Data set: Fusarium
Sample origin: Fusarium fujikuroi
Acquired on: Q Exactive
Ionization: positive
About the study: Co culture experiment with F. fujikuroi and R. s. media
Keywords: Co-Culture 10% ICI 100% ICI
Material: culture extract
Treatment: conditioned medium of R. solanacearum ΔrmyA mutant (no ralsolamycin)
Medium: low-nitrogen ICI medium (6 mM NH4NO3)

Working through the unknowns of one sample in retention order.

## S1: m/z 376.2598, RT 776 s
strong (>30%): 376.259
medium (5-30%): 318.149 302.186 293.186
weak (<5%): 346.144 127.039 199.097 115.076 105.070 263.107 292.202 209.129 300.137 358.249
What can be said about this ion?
Ion formula probably C21H34N3O3+.

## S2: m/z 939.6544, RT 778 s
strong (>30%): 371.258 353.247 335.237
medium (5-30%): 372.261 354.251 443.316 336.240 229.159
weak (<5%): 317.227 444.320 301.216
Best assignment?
Ion formula probably C56H91O11+. This ion alone may not settle the call. (p = 0.85).
Peak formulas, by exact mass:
443.316 C28H43O4+
371.258 C24H35O3+
353.247 C24H33O2+
335.237 C24H31O+
317.227 C24H29+
301.216 C20H29O2+
229.159 C16H21O+

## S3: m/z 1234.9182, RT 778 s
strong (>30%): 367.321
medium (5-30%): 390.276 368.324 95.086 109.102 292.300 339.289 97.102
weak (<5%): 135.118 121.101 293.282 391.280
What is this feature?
Small ions: 109.102 C8H13+, 97.102 C7H13+, 95.086 C7H11+.

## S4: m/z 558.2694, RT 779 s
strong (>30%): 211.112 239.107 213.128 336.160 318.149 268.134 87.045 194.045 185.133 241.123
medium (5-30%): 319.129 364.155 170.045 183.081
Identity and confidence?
Candidate ion formulas, none certain: C30H40NO9+, score 0.77. Assuming C30H40NO9+: main product ions: 364.155 C22H22NO4+, 336.160 C21H22NO3+, 318.149 C21H20NO2+, 268.134 C17H18NO2+, 241.123 C16H17O2+, 239.107 C16H15O2+, 213.128 C15H17O+, 211.112 C15H15O+, 194.045 C9H8NO4+, 185.133 C14H17+, 183.081 C13H11O+, 170.045 C7H8NO4+, 87.045 C4H7O2+.

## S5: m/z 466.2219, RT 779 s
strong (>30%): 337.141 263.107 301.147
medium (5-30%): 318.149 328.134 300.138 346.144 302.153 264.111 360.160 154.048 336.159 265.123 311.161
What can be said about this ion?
Ion formula probably C27H32NO6+. This ion alone may not settle the call. (p = 0.72).
Peak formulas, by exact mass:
360.160 C23H22NO3+ loss of C4H10O3
346.144 C22H20NO3+ loss of C5H12O3
336.159 C21H22NO3+ loss of C6H10O3
318.149 C21H20NO2+ loss of C6H12O4
302.153 C18H22O4+•
301.147 C21H19NO+•
300.138 C21H18NO+ loss of C6H14O5
265.123 C18H17O2+
263.107 C18H15O2+

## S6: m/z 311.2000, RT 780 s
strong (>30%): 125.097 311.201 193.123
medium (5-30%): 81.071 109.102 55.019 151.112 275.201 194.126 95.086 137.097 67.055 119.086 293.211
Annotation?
Candidate ion formulas, none certain: C21H27O2+, score 0.66. If right, neutral C21H26O2, [M+H]+. Assuming C21H27O2+: peaks explained: 193.123 C12H17O2+, 151.112 C10H15O+, 137.097 C9H13O+, 125.097 C8H13O+, 119.086 C9H11+, 109.102 C8H13+, 95.086 C7H11+, 81.071 C6H9+, 67.055 C5H7+, 55.019 C3H3O+.

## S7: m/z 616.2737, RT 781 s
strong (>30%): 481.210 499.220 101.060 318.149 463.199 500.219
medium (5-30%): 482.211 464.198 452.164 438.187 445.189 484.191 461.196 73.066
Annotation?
Small ions: 101.060 C5H9O2+, 73.066 C4H9O+.

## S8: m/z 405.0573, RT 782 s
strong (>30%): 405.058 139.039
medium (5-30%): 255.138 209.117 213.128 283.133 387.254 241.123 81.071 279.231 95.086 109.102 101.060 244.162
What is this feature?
Small ions: 139.039 C7H7O3+, 109.102 C8H13+, 101.060 C5H9O2+, 95.086 C7H11+, 81.071 C6H9+.
